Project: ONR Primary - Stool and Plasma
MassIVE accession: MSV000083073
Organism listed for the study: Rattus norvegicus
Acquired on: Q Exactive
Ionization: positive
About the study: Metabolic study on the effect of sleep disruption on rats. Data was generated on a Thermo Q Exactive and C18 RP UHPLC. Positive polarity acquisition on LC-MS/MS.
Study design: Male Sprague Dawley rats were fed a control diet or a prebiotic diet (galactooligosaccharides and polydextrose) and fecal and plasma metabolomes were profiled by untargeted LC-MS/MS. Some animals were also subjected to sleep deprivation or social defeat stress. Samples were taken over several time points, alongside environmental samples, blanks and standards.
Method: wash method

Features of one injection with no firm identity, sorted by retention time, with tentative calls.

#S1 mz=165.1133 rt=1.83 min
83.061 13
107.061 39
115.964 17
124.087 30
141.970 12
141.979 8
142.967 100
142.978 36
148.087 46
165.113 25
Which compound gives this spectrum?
Ion formula probably C8H13N4+.

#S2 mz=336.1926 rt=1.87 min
200.073 6
213.114 23 C12H13N4+ (C6H9N3 lost)
224.104 7
254.139 11
295.167 9 C16H19N6+ (C2H3N lost)
336.193 100 precursor
Which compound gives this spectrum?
Ion formula probably C18H22N7+. Confidence 0.84.

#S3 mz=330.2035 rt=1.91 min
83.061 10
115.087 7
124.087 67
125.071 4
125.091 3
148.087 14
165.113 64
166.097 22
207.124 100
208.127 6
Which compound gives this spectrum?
Unknown.

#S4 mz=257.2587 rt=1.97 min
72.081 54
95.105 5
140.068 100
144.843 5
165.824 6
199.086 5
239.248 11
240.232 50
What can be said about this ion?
Neutral losses: NH3 to 240.232, H2O to 239.248.

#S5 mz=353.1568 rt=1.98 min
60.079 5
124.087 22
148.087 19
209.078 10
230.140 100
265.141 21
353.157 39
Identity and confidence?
No confident match or formula.

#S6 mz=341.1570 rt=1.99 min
89.060 8 C4H9O2+
97.065 11 C6H9O+
148.170 6
166.854 5
197.078 37 C8H14NaO4+ (C7H12O3 lost)
209.080 6
235.129 9
253.141 25 C12H22NaO4+ (C3H4O3 lost)
323.147 6 C15H24NaO6+ (H2O lost)
341.157 100 precursor
Annotation?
Ion formula probably C15H26NaO7+. Confidence 0.72.

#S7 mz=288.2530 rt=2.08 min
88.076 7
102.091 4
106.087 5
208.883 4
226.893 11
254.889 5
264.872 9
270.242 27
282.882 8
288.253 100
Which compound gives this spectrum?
Likely formula C16H33NO3 ([M+H]+, ion C16H34NO3+).

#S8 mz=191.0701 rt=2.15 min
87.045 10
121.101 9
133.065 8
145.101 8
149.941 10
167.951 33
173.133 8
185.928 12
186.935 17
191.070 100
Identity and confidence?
No annotation.

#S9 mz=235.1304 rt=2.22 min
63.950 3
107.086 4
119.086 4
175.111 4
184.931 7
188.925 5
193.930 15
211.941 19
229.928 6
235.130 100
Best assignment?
Ion formula probably C12H20NaO3+. Another ion of the same compound would help confirm this.

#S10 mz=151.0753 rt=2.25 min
68.943 22
87.005 7
91.055 10 C7H7+ (C2H4O2 lost)
95.086 10 C7H11+ (C2O2 lost)
105.070 14 C8H9+ (CH2O2 lost)
107.086 100 C8H11+ (CO2 lost)
109.065 13 C7H9O+ (C2H2O lost)
109.102 9
110.060 14
151.075 19 precursor
Which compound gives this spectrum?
Ion formula C9H11O2+; adduct and structure open. This scan alone may not settle the call. Confidence 0.98.

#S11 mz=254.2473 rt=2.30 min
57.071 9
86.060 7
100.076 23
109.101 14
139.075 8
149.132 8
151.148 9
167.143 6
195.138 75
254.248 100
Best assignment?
Ion formula probably C16H32NO+. This scan alone may not settle the call.

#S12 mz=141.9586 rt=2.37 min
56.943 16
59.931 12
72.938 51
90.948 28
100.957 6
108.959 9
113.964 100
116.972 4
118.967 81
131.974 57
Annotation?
Likely inorganic or metal-containing ion. Confidence 0.80.

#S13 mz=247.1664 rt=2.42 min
57.071 3
92.868 3
117.096 3
124.087 100 C6H10N3+ (C6H9N3 lost)
148.087 3
189.114 3
247.166 10 precursor
Annotation?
Ion formula probably C12H19N6+. Confidence 0.74.

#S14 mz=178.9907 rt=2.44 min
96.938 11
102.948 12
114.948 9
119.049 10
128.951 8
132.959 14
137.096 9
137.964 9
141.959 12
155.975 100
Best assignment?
Likely inorganic or metal-containing ion. Confidence 0.80.

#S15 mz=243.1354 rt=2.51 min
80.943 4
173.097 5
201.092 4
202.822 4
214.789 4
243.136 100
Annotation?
Ion formula probably C14H20NaO2+.
